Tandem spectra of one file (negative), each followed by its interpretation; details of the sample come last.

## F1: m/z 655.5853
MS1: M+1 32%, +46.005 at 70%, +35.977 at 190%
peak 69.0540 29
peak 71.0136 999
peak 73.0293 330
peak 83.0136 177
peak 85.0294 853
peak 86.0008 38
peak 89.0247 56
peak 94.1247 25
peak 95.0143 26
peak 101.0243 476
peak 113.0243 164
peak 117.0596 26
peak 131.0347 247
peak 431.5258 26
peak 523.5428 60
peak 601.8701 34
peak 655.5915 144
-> No confident formula. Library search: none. RT = 15.2 min Collision energy 30.

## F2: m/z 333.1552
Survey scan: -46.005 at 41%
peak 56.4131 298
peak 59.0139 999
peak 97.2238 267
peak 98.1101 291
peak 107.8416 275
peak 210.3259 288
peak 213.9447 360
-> Ion formula C15H25O8-; adduct and structure open. A better scan would help confirm this. Much of the strong signal is not assigned to this ion. RT = 15.3 min Collision energy 30.

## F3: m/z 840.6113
peak 268.8141 96
peak 279.2332 999 [C18H31O2-]
peak 281.2496 220
peak 282.2500 87
peak 726.5459 101 [C41H77NO7P-]
peak 758.5573 99
peak 796.6000 91
peak 840.6142 192 [C47H87NO9P- precursor]
-> Tentative composition C47H87NO9P-. RT = 15.3 min Collision energy 30.
Possible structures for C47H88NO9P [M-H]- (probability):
  CCCCCC=CCC=CCCCCCCCC(=O)OC(COC(=O)CCCCCCCCCCCCCCC)COP(=O)(O)OCCNC(=O)CCCCCCC, p=7%
  CCCCCC=CCC=CCCCCCCCC(=O)OCC(COP(=O)(O)OCCNC(=O)CCCCC)OC(=O)CCCCCCCCCCCCCCCCC, p=6%
  CCCCCC=CCC=CCCCCCCCC(=O)OCC(COP(=O)(O)OCCNC(=O)CCCCCCCCCCCCCCC)OC(=O)CCCCCCC, p=3%
  CCCCCC=CCC=CCCCCCCCC(=O)OCC(COP(=O)(O)OCCNC(=O)CCCCCCCCC)OC(=O)CCCCCCCCCCCCC, p=3%
  not listed, p=81%

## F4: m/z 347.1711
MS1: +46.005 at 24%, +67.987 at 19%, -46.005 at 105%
peak 59.0138 999 [C2H3O2-]
peak 73.0295 304 [C3H5O2-]
peak 76.9899 227
peak 87.9689 216
peak 306.3370 226
-> Tentative composition C16H27O8-. RT = 15.4 min Collision energy 30.

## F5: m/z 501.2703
peak 59.0138 999 [C2H3O2-]
peak 113.0604 539 [C6H9O2-]
peak 160.9178 448
peak 183.1776 468
-> Tentative composition C25H41O10-. Another ion of the same compound would help confirm this. The spectrum may be mixed. RT = 15.4 min Collision energy 30.

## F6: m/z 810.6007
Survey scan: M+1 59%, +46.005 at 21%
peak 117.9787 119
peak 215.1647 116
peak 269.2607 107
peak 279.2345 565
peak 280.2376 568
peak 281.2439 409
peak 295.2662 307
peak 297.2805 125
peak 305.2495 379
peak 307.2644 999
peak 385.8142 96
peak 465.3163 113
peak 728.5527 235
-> Likely the lipid PC 38:3 (C46H86NO8P, [M-H]-). RT = 15.4 min Collision energy 30.

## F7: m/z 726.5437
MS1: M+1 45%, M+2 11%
peak 140.0118 30
peak 267.2328 36
peak 279.2329 860 [C18H31O2-]
peak 280.2364 999
peak 281.2404 489
peak 446.3045 27
peak 447.3064 41
peak 448.3115 33
peak 464.3156 54 [C23H47NO6P-]
peak 465.3182 88
peak 466.3209 78
-> Ion formula C41H77NO7P-; adduct and structure open. RT = 15.5 min Collision energy 30.

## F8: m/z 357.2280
peak 59.0139 999 [C2H3O2-]
peak 71.0136 222 [C3H3O2-]
peak 87.0087 379 [C3H3O3-]
peak 102.1369 257
peak 143.0718 338 [C7H11O3-]
peak 192.8960 214
peak 231.9260 217
-> Tentative composition C19H33O6-. The spectrum may be mixed. RT = 15.5 min Collision energy 30.

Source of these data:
Organism or sample type: Caenorhabditis elegans
Mass spectrometer: Thermo Orbitrap ID-X Tribrid
Preparation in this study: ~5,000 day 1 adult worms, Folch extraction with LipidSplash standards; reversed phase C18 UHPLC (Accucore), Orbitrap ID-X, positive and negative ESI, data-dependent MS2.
Method: negative mode lipidomics, C18
Material: whole worms (day 1 adults)
Medium: NGM plates with OP50, 51 mM NaCl
Time: day 1 adult
Genotype: wild type
Data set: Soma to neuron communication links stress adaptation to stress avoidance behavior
